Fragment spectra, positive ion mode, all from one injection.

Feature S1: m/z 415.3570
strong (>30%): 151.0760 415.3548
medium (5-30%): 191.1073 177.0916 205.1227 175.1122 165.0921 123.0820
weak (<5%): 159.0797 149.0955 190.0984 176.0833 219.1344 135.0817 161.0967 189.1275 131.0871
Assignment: Tentative composition C28H47O2+. Likely class: Prenol lipids. tR 591 s.
Ranked candidates for C28H46O2 [M+H]+: CC(C)=CCCC(C)CCCC(C)CCCC1(C)CCc2cc(O)c(C)c(C)c2O1: 0.14 | CC(C)=CCCC(C)CCCC(C)CCCC1(C)CCc2c(C)c(O)cc(C)c2O1: 0.13 | something else: 0.73
Peak assignments: m/z 149.0955 C10H13O+ | m/z 151.0760 C9H11O2+ | m/z 159.0797 C11H11O+ | m/z 165.0921 C10H13O2+ | m/z 175.1122 C12H15O+ | m/z 177.0916 C11H13O2+ | m/z 191.1073 C12H15O2+ | m/z 205.1227 C13H17O2+ | m/z 415.3548 C28H47O2+ (precursor)

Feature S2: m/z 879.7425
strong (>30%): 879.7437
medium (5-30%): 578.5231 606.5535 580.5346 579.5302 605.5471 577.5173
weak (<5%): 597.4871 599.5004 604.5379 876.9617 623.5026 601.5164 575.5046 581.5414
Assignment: Tentative composition C55H100NaO6+. This spectrum alone may not be enough to confirm it. tR 665 s.
Peak assignments: m/z 579.5302 C35H72NaO4+ | m/z 599.5004 C37H68NaO4+ | m/z 605.5471 C37H74NaO4+ | m/z 623.5026 C39H68NaO4+ | m/z 879.7437 C55H100NaO6+ (precursor)

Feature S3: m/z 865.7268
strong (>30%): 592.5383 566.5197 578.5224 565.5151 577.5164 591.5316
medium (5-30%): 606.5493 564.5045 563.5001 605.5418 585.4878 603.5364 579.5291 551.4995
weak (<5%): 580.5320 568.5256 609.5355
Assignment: Tentative composition C54H98NaO6+. tR 690 s.
Peak assignments: m/z 551.4995 C33H68NaO4+ | m/z 563.5001 C34H68NaO4+ | m/z 565.5151 C34H70NaO4+ | m/z 577.5164 C35H70NaO4+ | m/z 591.5316 C36H72NaO4+

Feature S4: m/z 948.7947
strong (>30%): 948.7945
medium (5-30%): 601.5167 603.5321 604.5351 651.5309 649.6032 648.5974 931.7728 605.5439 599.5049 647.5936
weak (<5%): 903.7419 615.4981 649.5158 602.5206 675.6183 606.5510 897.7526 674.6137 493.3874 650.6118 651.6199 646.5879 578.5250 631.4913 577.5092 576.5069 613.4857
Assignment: Mass differences fit NH3 to 931.7728, C2H7N to 903.7419. tR 668 s.

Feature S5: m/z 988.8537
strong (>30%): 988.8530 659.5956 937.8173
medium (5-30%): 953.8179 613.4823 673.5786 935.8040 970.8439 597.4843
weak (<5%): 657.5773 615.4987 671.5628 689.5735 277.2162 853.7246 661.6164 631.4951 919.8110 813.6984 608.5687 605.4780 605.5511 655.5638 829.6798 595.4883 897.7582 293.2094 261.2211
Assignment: Tentative composition C61H114NO8+. A better scan would help confirm this. tR 591 s.
Peak assignments: m/z 261.2211 C18H29O+ | m/z 277.2162 C18H29O2+ | m/z 605.4780 C37H65O6+ | m/z 605.5511 C39H73O4+ | m/z 615.4987 C39H67O5+ | m/z 631.4951 C39H67O6+ | m/z 655.5638 C43H75O4+ | m/z 659.5956 C43H79O4+ | m/z 661.6164 C43H81O4+ | m/z 671.5628 C43H75O5+ | m/z 673.5786 C43H77O5+ | m/z 689.5735 C43H77O6+ | m/z 813.6984 C52H93O6+ | m/z 935.8040 C61H107O6+ (2 H2O + NH3 lost) | m/z 953.8179 C61H109O7+ (H2O + NH3 lost) | m/z 970.8439 C61H112NO7+ (H2O lost) | m/z 988.8530 C61H114NO8+ (precursor)

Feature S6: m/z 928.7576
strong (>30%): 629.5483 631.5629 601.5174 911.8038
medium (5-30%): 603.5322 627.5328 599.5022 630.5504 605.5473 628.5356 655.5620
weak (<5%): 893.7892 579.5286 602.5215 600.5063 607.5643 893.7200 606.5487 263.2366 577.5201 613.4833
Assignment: Tentative composition C55H103NNaO8+. Another ion of the same compound would help confirm this. tR 675 s.
Peak assignments: m/z 605.5473 C37H74NaO4+ | m/z 631.5629 C39H76NaO4+ | m/z 655.5620 C41H76NaO4+

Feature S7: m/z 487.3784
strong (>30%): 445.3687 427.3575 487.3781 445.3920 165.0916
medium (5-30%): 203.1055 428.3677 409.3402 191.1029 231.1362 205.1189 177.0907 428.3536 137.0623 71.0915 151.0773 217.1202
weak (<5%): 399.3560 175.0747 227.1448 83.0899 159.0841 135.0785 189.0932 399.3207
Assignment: Mass differences fit C2H2O to 445.3687, C2H4O2 to 427.3575. tR 631 s.

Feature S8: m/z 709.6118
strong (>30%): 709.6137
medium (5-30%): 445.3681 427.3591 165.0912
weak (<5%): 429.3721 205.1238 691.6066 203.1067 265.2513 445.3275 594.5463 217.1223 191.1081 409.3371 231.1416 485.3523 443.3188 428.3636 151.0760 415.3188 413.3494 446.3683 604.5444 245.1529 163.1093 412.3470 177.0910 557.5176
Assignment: Ranked ion formulas (unconfirmed): C47H81O4+ (score 0.64, explains 75%). If right, neutral C47H80O4, [M+H]+. If C47H81O4+: main product ions: 691.6066 C47H79O3+, 445.3681 C29H49O3+, 443.3188 C28H43O4+, 429.3721 C29H49O2+, 427.3591 C29H47O2+, 415.3188 C27H43O3+, 245.1529 C16H21O2+, 217.1223 C14H17O2+, 205.1238 C13H17O2+, 203.1067 C13H15O2+, 191.1081 C12H15O2+, 177.0910 C11H13O2+, 165.0912 C10H13O2+, 151.0760 C9H11O2+. tR 707 s.

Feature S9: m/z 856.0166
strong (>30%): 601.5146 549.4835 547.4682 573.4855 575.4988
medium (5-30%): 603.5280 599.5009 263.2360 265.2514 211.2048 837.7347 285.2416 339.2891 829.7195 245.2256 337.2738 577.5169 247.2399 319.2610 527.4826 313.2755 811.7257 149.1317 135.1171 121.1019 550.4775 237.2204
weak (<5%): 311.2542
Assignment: Small ions: 135.1171 C10H15+, 121.1019 C9H13+. tR 607 s.

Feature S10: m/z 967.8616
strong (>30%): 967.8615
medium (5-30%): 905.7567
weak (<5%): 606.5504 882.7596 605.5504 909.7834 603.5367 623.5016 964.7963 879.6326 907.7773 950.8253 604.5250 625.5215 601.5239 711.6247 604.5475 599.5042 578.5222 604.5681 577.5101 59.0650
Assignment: Tentative composition C61H116NaO6+. Another ion of the same compound would help confirm this. tR 695 s.

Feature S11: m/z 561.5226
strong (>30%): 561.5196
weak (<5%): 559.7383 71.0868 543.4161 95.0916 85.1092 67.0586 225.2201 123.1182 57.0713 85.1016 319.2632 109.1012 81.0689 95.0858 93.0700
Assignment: Small ions: 109.1012 C8H13+, 95.0858 C7H11+, 93.0700 C7H9+, 85.1016 C6H13+. tR 659 s.

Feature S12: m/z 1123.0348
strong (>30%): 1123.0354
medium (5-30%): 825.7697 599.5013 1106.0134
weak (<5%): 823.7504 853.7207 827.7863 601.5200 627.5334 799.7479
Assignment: Tentative composition C73H136NO6+. tR 742 s.
Peak assignments: m/z 823.7504 C55H99O4+ | m/z 825.7697 C55H101O4+ | m/z 827.7863 C55H103O4+ | m/z 1106.0134 C73H133O6+ (NH3 lost) | m/z 1123.0354 C73H136NO6+ (precursor)

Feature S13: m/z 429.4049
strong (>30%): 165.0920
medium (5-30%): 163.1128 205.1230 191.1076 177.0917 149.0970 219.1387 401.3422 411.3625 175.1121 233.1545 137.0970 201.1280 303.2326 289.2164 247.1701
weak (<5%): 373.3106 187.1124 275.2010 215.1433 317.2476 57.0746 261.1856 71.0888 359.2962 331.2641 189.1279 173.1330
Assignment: Small ions: 165.0920 C10H13O2+, 163.1128 C11H15O+, 149.0970 C10H13O+, 137.0970 C9H13O+. tR 667 s.

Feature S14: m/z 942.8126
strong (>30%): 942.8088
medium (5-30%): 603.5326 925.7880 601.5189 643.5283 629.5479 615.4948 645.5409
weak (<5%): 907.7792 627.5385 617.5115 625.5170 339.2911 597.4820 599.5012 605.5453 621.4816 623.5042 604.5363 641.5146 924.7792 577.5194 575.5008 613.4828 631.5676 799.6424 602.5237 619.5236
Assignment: Tentative composition C59H108NO7+. tR 590 s.
Peak assignments: m/z 339.2911 C21H39O3+ | m/z 575.5008 C37H67O4+ | m/z 577.5194 C37H69O4+ | m/z 599.5012 C39H67O4+ | m/z 601.5189 C39H69O4+ | m/z 603.5326 C39H71O4+ | m/z 613.4828 C39H65O5+ | m/z 617.5115 C39H69O5+ | m/z 625.5170 C41H69O4+ | m/z 627.5385 C41H71O4+ | m/z 629.5479 C41H73O4+ | m/z 631.5676 C41H75O4+ | m/z 641.5146 C41H69O5+ | m/z 643.5283 C41H71O5+ | m/z 799.6424 C50H87O7+ | m/z 907.7792 C59H103O6+ (H2O + NH3 lost) | m/z 925.7880 C59H105O7+ (NH3 lost) | m/z 942.8088 C59H108NO7+ (precursor)

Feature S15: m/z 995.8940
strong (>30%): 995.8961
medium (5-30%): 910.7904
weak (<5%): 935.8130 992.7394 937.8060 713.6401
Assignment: Composition C63H120NaO6+; not identified further. Another ion of the same compound would help confirm this. tR 713 s.

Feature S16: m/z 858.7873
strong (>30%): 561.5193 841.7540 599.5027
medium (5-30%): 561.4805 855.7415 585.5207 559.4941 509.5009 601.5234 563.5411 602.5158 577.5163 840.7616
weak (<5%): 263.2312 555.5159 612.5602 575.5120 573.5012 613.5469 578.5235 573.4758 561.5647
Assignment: Tentative composition C55H104NO5+. A better scan would help confirm this. tR 635 s.

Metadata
Study organism: Homo sapiens/Rattus norvegicus
Method: QTOF positive mode
Title: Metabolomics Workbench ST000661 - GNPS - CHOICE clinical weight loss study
